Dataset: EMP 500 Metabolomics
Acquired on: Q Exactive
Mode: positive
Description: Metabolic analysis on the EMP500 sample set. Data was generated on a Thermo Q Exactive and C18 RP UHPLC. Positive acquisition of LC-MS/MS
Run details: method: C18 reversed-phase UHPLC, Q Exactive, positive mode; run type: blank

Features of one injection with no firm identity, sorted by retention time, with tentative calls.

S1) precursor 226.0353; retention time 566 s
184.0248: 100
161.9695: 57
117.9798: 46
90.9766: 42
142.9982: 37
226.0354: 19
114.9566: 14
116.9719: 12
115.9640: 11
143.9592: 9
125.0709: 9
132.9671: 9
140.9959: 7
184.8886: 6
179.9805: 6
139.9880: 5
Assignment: Likely inorganic or metal-containing ion. This scan alone may not settle the call.

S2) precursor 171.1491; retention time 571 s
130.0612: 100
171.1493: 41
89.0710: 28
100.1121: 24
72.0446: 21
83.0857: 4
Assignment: Ion C9H19N2O+, likely [M+H]+ of C9H18N2O; structure open.

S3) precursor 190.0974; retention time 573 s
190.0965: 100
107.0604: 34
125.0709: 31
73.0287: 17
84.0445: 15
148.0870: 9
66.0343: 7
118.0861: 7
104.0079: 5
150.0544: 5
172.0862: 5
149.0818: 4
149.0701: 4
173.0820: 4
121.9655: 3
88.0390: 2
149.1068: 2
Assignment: Losses from the precursor: H2O to 172.0862, C2H2O to 148.0870. Ion C10H12N3O+, likely [M+H]+ of C10H11N3O; structure open.
Possible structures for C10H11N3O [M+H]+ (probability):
- Cc1cc(C)n2c(=O)cc(C)nc2n1 (in silico), p=0.11
- other, p=0.89

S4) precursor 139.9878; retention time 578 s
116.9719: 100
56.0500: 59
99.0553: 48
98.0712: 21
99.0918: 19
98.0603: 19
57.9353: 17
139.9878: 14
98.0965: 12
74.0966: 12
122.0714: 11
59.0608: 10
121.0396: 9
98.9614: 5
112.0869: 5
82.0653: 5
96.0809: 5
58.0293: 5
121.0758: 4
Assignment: No confident formula. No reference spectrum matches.

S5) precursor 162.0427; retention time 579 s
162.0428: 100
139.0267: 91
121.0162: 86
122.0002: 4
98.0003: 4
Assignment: Probably not a sample metabolite as such: calcium adduct ion, CaC2H10N4O2+.

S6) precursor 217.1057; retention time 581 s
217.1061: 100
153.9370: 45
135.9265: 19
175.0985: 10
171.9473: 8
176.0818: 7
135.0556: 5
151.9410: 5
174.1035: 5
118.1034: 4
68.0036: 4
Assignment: Likely inorganic or metal-containing ion. This scan alone may not settle the call.

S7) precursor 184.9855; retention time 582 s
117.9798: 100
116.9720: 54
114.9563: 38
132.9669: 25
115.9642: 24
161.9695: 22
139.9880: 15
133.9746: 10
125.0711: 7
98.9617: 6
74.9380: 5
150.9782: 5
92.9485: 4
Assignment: Likely inorganic or metal-containing ion.

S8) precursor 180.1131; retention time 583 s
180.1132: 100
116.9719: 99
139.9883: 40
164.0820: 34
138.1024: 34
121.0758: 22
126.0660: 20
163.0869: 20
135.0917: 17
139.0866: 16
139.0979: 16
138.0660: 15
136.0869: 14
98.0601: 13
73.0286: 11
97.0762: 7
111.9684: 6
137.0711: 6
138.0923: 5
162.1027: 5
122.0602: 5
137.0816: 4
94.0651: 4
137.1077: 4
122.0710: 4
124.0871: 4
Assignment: Losses from the precursor: NH3 to 163.0869, C2H2O to 138.1024, C3H6 to 138.0660, CH3NO to 135.0917. Best ion formula, uncertain: C9H14N3O+.

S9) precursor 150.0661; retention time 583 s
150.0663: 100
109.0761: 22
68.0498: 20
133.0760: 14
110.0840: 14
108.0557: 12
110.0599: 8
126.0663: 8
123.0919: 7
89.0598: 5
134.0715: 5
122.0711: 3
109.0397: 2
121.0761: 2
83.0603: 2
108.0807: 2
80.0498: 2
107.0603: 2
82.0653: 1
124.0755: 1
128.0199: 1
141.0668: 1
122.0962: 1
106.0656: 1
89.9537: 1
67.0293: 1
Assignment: Losses from the precursor: CO to 122.0711, C2H2O to 108.0557. Best ion formula, uncertain: C7H8N3O+.

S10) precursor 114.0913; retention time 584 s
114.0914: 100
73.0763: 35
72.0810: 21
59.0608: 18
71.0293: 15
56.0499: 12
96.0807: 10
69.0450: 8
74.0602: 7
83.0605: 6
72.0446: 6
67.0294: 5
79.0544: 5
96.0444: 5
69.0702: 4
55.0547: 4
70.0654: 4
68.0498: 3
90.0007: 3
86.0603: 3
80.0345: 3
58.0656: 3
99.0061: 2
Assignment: Losses from the precursor: H2O to 96.0807, H2O + NH3 to 79.0544, C2H2O to 72.0810, C3H6 to 72.0446. Ion C6H12NO+, likely [M+H]+ of C6H11NO; structure open.

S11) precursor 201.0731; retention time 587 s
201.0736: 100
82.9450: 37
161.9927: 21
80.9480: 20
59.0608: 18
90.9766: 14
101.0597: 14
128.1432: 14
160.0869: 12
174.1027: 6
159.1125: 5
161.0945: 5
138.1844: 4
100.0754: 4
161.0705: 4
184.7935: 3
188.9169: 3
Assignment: No confident formula. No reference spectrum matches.

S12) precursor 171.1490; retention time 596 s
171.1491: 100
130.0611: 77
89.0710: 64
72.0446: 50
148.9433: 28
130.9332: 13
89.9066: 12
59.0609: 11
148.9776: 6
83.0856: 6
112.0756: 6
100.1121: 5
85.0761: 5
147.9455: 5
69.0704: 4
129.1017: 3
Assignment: Ion C9H19N2O+, likely [M+H]+ of C9H18N2O; structure open.

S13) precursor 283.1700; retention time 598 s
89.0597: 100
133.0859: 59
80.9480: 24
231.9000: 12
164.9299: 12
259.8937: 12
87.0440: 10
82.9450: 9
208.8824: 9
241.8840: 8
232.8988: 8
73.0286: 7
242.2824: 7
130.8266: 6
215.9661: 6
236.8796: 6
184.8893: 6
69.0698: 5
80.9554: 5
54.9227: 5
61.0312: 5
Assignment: Small ions: 89.0597 C4H9O2+, 87.0440 C4H7O2+, 73.0286 C3H5O2+. No confident formula. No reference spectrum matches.

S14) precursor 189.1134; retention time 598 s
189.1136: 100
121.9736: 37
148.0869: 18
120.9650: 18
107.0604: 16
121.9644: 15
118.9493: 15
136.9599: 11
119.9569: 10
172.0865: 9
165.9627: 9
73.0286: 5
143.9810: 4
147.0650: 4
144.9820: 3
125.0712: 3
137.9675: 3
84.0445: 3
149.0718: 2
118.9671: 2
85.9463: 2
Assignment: Losses from the precursor: NH3 to 172.0865. The ion is C10H13N4+. This scan alone may not settle the call.

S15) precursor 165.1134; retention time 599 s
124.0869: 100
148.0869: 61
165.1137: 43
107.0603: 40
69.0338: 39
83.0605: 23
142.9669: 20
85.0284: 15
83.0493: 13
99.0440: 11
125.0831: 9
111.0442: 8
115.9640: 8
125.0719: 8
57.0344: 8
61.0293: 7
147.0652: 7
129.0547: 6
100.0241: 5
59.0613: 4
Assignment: Losses from the precursor: NH3 to 148.0869. Best ion formula, uncertain: C8H13N4+.

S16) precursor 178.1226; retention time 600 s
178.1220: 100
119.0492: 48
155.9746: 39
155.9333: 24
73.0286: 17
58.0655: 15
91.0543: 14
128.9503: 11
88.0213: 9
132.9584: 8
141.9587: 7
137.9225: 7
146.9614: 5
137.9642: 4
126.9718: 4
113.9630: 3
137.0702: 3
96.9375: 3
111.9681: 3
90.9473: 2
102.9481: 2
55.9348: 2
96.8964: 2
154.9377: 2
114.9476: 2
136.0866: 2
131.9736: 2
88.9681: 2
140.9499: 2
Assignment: Losses from the precursor: C3H9N to 119.0492. Tentatively trimethyl(phenacyl)azanium, C[N+](C)(C)CC(=O)c1ccccc1 or a related isomer (C11H16NO, [M]+).
